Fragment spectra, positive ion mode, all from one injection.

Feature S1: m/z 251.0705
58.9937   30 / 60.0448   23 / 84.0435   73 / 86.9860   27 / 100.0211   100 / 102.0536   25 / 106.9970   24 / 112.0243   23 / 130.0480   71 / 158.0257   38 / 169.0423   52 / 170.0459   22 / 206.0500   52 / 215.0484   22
Tentative composition C8H15N2O5S+. Confidence 0.84. Retention 2.0 min.
Ranked candidates for C8H14N2O5S [M+H]+: gamma-Glutamylcysteine, NC(CCC(=O)NC(CS)C(=O)O)C(=O)O, p=0.38; CC(CNC(=O)NC(CS)C(=O)O)C(=O)O, p=0.06; glutamylcysteine, NC(CCC(=O)O)C(=O)NC(CS)C(=O)O, p=0.05; Cys-Glu, NC(CS)C(=O)NC(CCC(=O)O)C(=O)O, p=0.05; none of these, p=0.46
Peak assignments: 60.0448 = C2H6NO+; 84.0435 = C4H6NO+; 100.0211 = C4H6NS+; 106.9970 = C2H3O5+; 112.0243 = CH6NO5+; 169.0423 = C7H9N2OS+; 215.0484 = C8H11N2O3S+

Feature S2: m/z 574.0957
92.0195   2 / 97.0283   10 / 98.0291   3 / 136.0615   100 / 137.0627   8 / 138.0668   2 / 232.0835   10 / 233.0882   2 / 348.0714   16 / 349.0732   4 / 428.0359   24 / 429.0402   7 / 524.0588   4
C16H26N5O14P2+; most likely C16H25N5O14P2 as [M+H]+. No structure assigned. Likely class: Purine nucleotides. Confidence 0.97. Retention 2.3 min.
Ranked candidates for C16H25N5O14P2 [M+H]+: CC1OC(OP(=O)(O)OP(=O)(O)OCC2OC(n3cnc4c(N)ncnc43)C(O)C2O)C(O)C(O)C1O, p=0.17; CC(OP(=O)(OCC1OC(n2cnc3c(N)ncnc32)C(O)C1O)OP(=O)(O)O)C(O)C(O)C(O)C=O, p=0.04; none of these, p=0.79
Peak assignments: 97.0283 = C5H5O2+; 136.0615 = C5H6N5+; 428.0359 = C10H16N5O10P2+; 524.0588 = C15H20N5O12P2+

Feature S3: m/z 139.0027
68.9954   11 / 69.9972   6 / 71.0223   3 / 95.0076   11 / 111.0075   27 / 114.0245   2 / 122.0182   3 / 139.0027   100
Tentative composition C6H3O4+. Retention 2.1 min.

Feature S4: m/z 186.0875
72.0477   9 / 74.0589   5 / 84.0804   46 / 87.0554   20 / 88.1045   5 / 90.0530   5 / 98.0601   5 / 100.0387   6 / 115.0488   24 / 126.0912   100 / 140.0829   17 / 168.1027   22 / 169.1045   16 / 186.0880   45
Tentative composition C7H12N3O3+. A better scan would help confirm this. Retention 1.9 min.

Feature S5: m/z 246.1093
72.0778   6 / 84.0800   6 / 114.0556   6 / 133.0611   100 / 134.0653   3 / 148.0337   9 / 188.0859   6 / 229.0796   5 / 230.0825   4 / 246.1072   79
Tentative composition C9H16N3O5+. Confidence 0.77. Retention 2.1 min.
Peak assignments: 84.0800 = C5H10N+; 114.0556 = C5H8NO2+; 133.0611 = C4H9N2O3+; 246.1072 = precursor

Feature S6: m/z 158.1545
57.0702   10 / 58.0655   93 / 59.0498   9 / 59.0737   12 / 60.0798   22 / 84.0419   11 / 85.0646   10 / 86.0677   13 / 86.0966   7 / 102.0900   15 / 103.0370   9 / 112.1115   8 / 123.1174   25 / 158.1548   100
Likely 2,2,6,6-Tetramethyl-4-piperidinol, CC1(C)CC(O)CC(C)(C)N1 (C9H19NO, [M+H]+). Confidence 0.72. Retention 2.2 min.
Ranked candidates for C9H19NO [M+H]+: 2,2,6,6-Tetramethyl-4-piperidinol, CC1(C)CC(O)CC(C)(C)N1, p=0.72; none of these, p=0.28
Peak assignments: 57.0702 = C4H9+; 58.0655 = C3H8N+; 59.0498 = C3H7O+; 60.0798 = C3H10N+; 85.0646 = C5H9O+; 86.0966 = C5H12N+; 112.1115 = C7H14N+; 123.1174 = C9H15+; 158.1548 = precursor

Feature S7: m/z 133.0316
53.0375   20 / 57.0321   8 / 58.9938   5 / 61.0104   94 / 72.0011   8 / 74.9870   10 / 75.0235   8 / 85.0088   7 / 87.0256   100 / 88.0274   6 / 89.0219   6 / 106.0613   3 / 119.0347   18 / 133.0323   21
C5H9O2S+; most likely C5H8O2S as [M+H]+. No structure assigned. A better scan would help confirm this. Confidence 0.70. Retention 1.9 min.
Peak assignments: 53.0375 = C4H5+; 61.0104 = C2H5S+; 87.0256 = C4H7S+; 133.0323 = precursor

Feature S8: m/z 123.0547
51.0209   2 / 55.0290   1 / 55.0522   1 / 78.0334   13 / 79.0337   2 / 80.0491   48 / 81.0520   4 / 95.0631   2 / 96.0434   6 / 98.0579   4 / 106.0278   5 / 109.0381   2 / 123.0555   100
Likely Nicotinamide, NC(=O)c1cccnc1 (C6H6N2O, [M+H]+). Confidence 0.88. Retention 2.1 min.
Ranked candidates for C6H6N2O [M+H]+: Nicotinamide, NC(=O)c1cccnc1, p=0.88; none of these, p=0.12
Peak assignments: 78.0334 = C5H4N+; 80.0491 = C5H6N+; 96.0434 = C5H6NO+; 106.0278 = C6H4NO+; 123.0555 = precursor

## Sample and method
Species: Homo sapiens
Instrument: 6545 Q-TOF LC/MS
Strain: A549
Material: lung cancer cell lysate
Dataset: Metabolomics Workbench ST001610 - GNPS Control (DMSO 0.1%; v/v) and 10 uM DRB18 treated A549 lung cancer cells in vitro for 48 hours
